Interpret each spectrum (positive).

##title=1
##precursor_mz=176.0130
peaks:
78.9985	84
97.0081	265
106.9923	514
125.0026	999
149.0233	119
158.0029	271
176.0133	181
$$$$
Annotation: Precursor loses H2O to 158.0029. Candidate ion formulas, none certain: C4H6N3O3S+ (71% of fragment height). If right, neutral C4H5N3O3S, [M+H]+. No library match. Eluted at 0.7 min.

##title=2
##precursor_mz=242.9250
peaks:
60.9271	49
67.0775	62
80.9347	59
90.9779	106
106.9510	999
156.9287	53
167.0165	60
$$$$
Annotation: Probably not a sample metabolite as such: salt cluster ion, C3H3O6Na3K+. A better scan would help confirm this. Eluted at 0.7 min.

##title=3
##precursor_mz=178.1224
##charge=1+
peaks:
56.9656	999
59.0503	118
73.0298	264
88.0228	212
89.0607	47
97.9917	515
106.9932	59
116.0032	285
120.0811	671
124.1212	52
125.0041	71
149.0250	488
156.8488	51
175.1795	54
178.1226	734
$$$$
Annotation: Tentative composition C11H16NO+. Much of the strong signal is not assigned to this ion. Eluted at 0.8 min.

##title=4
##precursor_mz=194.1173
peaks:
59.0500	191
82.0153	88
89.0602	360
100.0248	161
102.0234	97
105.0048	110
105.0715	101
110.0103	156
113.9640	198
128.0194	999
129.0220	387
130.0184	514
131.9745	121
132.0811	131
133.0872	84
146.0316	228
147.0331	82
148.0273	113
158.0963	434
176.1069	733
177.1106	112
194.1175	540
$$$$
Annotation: Tentative composition C11H16NO2+. Much of the strong signal is not assigned to this ion. Eluted at 1.7 min.

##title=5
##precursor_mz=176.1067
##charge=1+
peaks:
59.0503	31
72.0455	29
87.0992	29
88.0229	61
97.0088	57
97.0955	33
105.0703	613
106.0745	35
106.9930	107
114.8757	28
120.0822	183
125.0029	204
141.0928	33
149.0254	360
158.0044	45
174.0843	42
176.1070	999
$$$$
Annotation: Tentative composition C11H14NO+. Eluted at 1.7 min.
Fragment ions: 59.0503: C3H7O+; 72.0455: C3H6NO+; 105.0703: C8H9+ (loss of C3H5NO); 120.0822: C8H10N+ (loss of C3H4O); 176.1070: precursor

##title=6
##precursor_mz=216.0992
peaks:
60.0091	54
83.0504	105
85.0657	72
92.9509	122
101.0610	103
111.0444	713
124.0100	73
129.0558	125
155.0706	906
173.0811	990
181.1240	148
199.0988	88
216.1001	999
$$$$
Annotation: Candidate ion formulas, none certain: C8H14N3O4+ (77% of fragment height). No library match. Eluted at 1.7 min.

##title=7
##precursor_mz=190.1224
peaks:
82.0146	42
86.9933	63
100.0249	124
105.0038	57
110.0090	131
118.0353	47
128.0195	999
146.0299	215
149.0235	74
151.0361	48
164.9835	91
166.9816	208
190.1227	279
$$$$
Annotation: Tentative composition C12H16NO+. This spectrum alone may not be enough to confirm it. Much of the strong signal is not assigned to this ion. Eluted at 1.9 min.

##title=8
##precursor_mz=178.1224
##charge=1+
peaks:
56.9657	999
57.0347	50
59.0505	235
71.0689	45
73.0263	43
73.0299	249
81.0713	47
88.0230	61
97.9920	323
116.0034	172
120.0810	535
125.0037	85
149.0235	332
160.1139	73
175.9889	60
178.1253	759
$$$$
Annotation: By mass alone: 59.0505 C3H7O+, 57.0347 C3H5O+. No confident formula. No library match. Eluted at 1.9 min.

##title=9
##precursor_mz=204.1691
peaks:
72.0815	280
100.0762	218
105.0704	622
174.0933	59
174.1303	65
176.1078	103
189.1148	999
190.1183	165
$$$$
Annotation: No confident formula. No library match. Eluted at 2.4 min.

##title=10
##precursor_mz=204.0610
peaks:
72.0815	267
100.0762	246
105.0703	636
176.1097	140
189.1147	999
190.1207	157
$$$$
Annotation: No confident formula. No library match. Eluted at 2.4 min.

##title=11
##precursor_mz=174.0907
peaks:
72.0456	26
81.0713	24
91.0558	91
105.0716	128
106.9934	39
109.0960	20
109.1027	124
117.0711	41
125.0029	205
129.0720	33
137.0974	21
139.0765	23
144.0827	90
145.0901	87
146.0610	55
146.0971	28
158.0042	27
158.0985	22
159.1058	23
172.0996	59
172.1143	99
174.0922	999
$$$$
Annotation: Precursor loses CO to 146.0971, C2H4 to 146.0610. By mass alone: 146.0971 C10H12N+, 117.0711 C9H9+, 109.1027 C8H13+, 81.0713 C6H9+, 72.0456 C3H6NO+. No confident formula. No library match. Eluted at 2.4 min.

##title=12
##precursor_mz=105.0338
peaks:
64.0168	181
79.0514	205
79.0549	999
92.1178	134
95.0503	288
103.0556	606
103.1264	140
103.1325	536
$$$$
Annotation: No confident formula. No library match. Eluted at 2.4 min.

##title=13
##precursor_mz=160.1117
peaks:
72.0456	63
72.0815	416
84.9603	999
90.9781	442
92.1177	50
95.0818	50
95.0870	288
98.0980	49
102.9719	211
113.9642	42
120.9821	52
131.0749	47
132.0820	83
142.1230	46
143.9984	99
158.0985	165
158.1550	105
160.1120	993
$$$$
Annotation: Tentative composition C11H14N+. This ion alone may not settle the call. Much of the strong signal is not assigned to this ion. Eluted at 2.4 min.

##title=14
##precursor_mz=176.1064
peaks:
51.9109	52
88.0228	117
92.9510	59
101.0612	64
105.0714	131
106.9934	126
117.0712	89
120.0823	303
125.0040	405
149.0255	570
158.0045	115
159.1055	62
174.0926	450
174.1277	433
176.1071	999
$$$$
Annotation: By mass alone: 120.0823 C8H10N+, 117.0712 C9H9+, 101.0612 C5H9O2+. No confident formula. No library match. Eluted at 2.5 min.

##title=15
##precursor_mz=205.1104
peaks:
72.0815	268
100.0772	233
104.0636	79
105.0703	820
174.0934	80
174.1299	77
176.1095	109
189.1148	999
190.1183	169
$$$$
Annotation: By mass alone: 100.0772 C5H10NO+, 72.0815 C4H10N+. No confident formula. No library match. Eluted at 2.5 min.

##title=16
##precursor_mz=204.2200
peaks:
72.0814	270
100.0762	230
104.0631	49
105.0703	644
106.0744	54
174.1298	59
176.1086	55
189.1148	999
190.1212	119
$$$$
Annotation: No confident formula. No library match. Eluted at 2.5 min.

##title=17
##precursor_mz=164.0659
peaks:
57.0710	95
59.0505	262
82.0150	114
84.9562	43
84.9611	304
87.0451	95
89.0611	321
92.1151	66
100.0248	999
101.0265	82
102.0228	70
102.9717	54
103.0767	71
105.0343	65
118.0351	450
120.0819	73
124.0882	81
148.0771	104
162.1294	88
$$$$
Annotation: Probably not a sample metabolite as such: magnesium adduct ion, MgC6H10N3O+. A better scan would help confirm this. Eluted at 2.5 min.

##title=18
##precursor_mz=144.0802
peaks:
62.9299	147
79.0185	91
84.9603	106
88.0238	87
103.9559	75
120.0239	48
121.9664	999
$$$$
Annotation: Likely inorganic or metal-containing ion. Eluted at 2.5 min.

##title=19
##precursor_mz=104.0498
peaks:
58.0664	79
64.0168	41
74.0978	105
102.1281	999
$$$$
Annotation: No confident formula. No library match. Eluted at 2.5 min.

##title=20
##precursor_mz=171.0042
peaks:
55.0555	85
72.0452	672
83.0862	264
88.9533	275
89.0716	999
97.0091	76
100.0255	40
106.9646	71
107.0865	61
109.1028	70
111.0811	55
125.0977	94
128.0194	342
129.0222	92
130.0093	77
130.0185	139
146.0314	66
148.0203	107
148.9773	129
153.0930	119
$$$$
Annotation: No confident formula. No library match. Eluted at 2.5 min.

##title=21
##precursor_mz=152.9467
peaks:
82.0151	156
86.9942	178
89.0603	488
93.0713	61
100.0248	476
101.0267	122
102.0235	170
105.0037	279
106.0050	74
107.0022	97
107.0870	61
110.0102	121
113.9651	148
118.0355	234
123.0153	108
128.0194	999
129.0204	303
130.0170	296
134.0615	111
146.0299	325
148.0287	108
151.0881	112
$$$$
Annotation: No confident formula. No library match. Eluted at 2.6 min.

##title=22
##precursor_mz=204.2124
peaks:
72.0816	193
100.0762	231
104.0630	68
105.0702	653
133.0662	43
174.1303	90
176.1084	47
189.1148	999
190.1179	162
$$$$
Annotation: No confident formula. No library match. Eluted at 2.6 min.

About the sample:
Organism listed for the study: Law enforcement seizures, Powder
Preparation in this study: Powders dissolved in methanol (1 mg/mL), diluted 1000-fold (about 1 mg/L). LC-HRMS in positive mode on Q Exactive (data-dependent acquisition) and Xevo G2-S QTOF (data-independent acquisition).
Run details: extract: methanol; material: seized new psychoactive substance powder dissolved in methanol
Study: 42 New psychoactive substances investigated on Q-Exactive and Xevo G2-S QTOF
MassIVE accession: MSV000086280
